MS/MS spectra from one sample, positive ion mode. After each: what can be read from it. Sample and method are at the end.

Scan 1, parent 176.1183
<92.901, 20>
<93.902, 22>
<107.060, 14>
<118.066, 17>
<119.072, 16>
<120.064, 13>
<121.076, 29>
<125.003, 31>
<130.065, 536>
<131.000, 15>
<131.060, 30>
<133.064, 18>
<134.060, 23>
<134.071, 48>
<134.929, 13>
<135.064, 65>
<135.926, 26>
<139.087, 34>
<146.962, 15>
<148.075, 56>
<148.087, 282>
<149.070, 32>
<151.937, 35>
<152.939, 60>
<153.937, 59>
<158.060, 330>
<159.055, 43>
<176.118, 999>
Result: Likely formula C10H13N3 ([M+H]+, ion C10H14N3+). Elutes at 0.6 min.
Assigned peaks: m/z 121.076 C7H9N2+ (C3H5N lost); m/z 130.065 C9H8N+ (CH6N2 lost); m/z 131.060 C8H7N2+ (C2H7N lost); m/z 134.071 C7H8N3+ (C3H6 lost); m/z 148.087 C8H10N3+ (C2H4 lost); m/z 176.118 C10H14N3+ (precursor)
Possible structures for C10H13N3 [M+H]+ (probability): N'-(1H-indol-3-ylmethyl)methanediamine, NCNCc1c[nH]c2ccccc12 0.31; other 0.69

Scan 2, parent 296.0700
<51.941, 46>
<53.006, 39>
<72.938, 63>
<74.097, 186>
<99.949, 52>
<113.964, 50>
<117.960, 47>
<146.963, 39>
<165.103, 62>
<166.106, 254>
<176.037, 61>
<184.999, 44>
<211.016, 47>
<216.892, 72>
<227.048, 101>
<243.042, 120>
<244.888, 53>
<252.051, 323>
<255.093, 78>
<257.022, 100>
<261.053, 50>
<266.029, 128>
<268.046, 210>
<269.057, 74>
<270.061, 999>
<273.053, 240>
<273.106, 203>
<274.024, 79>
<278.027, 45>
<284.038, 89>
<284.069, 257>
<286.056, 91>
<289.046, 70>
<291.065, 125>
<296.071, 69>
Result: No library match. Formula: undetermined. Fragments with one fitting formula: 165.103 C9H13N2O+, 74.097 C4H12N+. Elutes at 0.6 min.

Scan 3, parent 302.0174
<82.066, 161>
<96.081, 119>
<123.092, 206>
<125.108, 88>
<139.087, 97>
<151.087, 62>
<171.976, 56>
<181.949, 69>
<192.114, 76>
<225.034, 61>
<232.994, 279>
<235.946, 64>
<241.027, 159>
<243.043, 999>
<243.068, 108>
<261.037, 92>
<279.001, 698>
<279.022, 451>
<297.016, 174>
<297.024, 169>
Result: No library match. Formula: undetermined. Fragments with one fitting formula: 96.081 C6H10N+. Elutes at 0.9 min.

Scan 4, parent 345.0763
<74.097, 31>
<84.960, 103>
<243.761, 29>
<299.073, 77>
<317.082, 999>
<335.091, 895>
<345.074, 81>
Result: Best ion formula, uncertain: C21H13O5+. Elutes at 1.0 min.
Assigned peaks: m/z 317.082 C20H13O4+ (CO lost); m/z 345.074 C21H13O5+ (precursor)

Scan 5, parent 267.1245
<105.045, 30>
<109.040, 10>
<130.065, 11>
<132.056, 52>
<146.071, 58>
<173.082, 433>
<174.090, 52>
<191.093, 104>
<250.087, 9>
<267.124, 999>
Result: Likely formula C15H14N4O ([M+H]+, ion C15H15N4O+). Elutes at 1.6 min.
Assigned peaks: m/z 105.045 C6H5N2+ (C9H10N2O lost); m/z 132.056 C7H6N3+ (C8H9NO lost); m/z 146.071 C8H8N3+ (C7H7NO lost); m/z 173.082 C9H9N4+ (C6H6O lost); m/z 174.090 C9H10N4+•; m/z 191.093 C9H11N4O+ (C6H4 lost); m/z 267.124 C15H15N4O+ (precursor)

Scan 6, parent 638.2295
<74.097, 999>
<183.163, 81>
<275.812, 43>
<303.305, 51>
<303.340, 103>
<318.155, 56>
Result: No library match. Candidate ion formulas, none certain: C26H40NO17+ 0.74. Fragments with one fitting formula: 74.097 C4H12N+. Elutes at 3.4 min.

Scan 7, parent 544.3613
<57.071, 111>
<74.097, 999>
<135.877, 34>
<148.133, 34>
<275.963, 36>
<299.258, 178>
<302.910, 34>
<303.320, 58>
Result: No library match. Candidate ion formulas, none certain: C25H55NO9P+ 0.32. Fragments with one fitting formula: 74.097 C4H12N+. Elutes at 4.8 min.

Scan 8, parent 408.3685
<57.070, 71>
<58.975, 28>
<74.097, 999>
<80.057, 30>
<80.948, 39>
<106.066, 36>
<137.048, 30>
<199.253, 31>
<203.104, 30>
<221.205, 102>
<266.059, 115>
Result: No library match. Formula: undetermined. Fragments with one fitting formula: 74.097 C4H12N+, 57.070 C4H9+. Elutes at 5.1 min.

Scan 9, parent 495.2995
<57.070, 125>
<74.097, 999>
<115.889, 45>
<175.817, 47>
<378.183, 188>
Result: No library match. Formula: undetermined. Fragments with one fitting formula: 74.097 C4H12N+, 57.070 C4H9+. Elutes at 5.1 min.

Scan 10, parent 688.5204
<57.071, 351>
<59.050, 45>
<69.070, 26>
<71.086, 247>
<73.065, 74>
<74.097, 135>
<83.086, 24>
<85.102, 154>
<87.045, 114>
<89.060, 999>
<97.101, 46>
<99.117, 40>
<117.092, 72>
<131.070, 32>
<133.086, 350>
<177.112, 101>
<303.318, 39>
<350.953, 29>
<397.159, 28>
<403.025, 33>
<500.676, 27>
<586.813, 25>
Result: Tentatively CCCCCCCCCCCCOCCOCCOCCOCCOCCOCCOCCOCCOCCOCCOCCO or a related isomer (C34H70O12, [M+NH4]+). Elutes at 5.3 min.
Assigned peaks: m/z 57.071 C4H9+; m/z 59.050 C3H7O+; m/z 71.086 C5H11+; m/z 73.065 C4H9O+; m/z 85.102 C6H13+; m/z 87.045 C4H7O2+; m/z 89.060 C4H9O2+; m/z 97.101 C7H13+; m/z 99.117 C7H15+; m/z 117.092 C6H13O2+; m/z 133.086 C6H13O3+; m/z 177.112 C8H17O4+
Possible structures for C34H70O12 [M+NH4]+ (probability): CCCCCCCCCCCCOCCOCCOCCOCCOCCOCCOCCOCCOCCOCCOCCO 0.57; other 0.43

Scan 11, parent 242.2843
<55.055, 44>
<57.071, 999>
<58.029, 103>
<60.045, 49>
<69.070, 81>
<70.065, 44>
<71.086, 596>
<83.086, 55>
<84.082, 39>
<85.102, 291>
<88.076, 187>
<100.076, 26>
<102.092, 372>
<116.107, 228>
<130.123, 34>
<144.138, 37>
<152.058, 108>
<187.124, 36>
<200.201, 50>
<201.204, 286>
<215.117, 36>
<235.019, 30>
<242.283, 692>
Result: Composition C16H36N+; not identified further. Likely class: Organonitrogen compounds. A better scan would help confirm this. Elutes at 5.3 min.
Assigned peaks: m/z 55.055 C4H7+ (C12H29N lost); m/z 57.071 C4H9+ (C12H27N lost); m/z 69.070 C5H9+ (C11H27N lost); m/z 71.086 C5H11+ (C11H25N lost); m/z 83.086 C6H11+ (C10H25N lost); m/z 85.102 C6H13+ (C10H23N lost); m/z 242.283 C16H36N+ (precursor)

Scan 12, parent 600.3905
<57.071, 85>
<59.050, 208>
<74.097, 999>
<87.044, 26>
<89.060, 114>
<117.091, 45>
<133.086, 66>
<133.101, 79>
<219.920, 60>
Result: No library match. Candidate ion formulas, none certain: C35H54NO7+ 0.38. Fragments with one fitting formula: 133.101 C10H13+, 133.086 C6H13O3+, 89.060 C4H9O2+, 74.097 C4H12N+. Elutes at 5.5 min.

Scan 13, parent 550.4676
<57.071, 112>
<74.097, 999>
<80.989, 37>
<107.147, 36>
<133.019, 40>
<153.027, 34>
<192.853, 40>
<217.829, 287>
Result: Best ion formula, uncertain: C30H64NO7+. Another ion of the same compound would help confirm this. Elutes at 5.6 min.
Assigned peaks: m/z 57.071 C4H9+; m/z 74.097 C4H12N+

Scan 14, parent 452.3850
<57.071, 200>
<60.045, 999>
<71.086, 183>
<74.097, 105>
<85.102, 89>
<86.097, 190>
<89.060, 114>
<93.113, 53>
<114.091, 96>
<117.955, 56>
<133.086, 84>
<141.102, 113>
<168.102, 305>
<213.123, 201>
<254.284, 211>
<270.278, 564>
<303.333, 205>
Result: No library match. Formula: undetermined. Fragments with one fitting formula: 168.102 C9H14NO2+, 141.102 C7H13N2O+, 133.086 C6H13O3+, 114.091 C6H12NO+, 86.097 C5H12N+, 85.102 C6H13+, 71.086 C5H11+. Elutes at 5.8 min.

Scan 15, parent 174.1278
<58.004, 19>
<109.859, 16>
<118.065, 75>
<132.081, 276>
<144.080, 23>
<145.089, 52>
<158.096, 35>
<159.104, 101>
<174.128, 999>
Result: Likely 2,2,4-Trimethyl-1,2-dihydroquinoline, CC1=CC(C)(C)Nc2ccccc21 or a close isomer (C12H15N, [M+H]+). Likely class: Quinolines and derivatives. Elutes at 6.1 min.
Assigned peaks: m/z 118.065 C8H8N+ (C4H8 lost); m/z 132.081 C9H10N+ (C3H6 lost); m/z 144.080 C10H10N+ (C2H6 lost); m/z 145.089 C10H11N+•; m/z 158.096 C11H12N+ (CH4 lost); m/z 159.104 C11H13N+•; m/z 174.128 C12H16N+ (precursor)
Possible structures for C12H15N [M+H]+ (probability): 2,2,4-Trimethyl-1,2-dihydroquinoline, CC1=CC(C)(C)Nc2ccccc21 0.43; other 0.57

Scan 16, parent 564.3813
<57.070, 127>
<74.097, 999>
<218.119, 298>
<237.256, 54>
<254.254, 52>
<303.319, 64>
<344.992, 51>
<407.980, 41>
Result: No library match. Candidate ion formulas, none certain: C32H55NO5P+ 0.20. Fragments with one fitting formula: 74.097 C4H12N+, 57.070 C4H9+. Elutes at 6.1 min.

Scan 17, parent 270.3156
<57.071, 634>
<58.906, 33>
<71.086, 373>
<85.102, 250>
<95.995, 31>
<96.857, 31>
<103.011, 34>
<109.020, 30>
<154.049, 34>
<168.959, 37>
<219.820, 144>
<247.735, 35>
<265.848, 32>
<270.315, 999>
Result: Composition C18H40N+; not identified further. Likely class: Organonitrogen compounds. A better scan would help confirm this. Elutes at 7.1 min.
Assigned peaks: m/z 57.071 C4H9+; m/z 71.086 C5H11+ (C13H29N lost); m/z 85.102 C6H13+ (C12H27N lost); m/z 270.315 C18H40N+ (precursor)

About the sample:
Sample origin: Bacillus subtilis
Sample metadata: treatment: sulfamethoxazole
Data set: ChemProp2-Xenobiotic Metabolism
